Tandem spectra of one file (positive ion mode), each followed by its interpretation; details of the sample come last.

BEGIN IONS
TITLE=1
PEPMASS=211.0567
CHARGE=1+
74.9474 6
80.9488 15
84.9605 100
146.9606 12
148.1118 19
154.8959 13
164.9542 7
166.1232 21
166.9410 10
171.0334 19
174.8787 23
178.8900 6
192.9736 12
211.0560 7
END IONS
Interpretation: No formula scored well. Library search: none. RT = 5.3 min

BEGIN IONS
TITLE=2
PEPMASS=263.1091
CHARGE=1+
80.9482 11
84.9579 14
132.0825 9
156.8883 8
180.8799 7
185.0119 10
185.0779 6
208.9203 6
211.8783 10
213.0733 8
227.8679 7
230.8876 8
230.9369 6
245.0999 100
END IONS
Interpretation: Best ion formula, uncertain: C9H20NaO7+. Estimated probability 0.66. RT = 5.5 min.
Peak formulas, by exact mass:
  185.0779 C7H14NaO4+ (loss of C2H6O3)
  245.0999 C9H18NaO6+ (loss of H2O)

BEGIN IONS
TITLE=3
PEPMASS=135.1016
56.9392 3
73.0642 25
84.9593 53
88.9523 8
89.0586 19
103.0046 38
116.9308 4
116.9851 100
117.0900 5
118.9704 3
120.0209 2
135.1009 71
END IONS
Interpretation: Best ion formula, uncertain: C6H15O3+. Much of the strong signal is not assigned to this ion. RT = 5.5 min

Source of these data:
Organism: Mus musculus
Instrument: 6545 Q-TOF LC/MS
Run details: health: ARDS; extract: chloroform-methanol-water (1:3:1); material: bronchoalveolar lavage fluid; latitude and longitude as deposited: 40.00 N, 83.02 W; treatment: ARDS, engineered EVs (IL4)
Project: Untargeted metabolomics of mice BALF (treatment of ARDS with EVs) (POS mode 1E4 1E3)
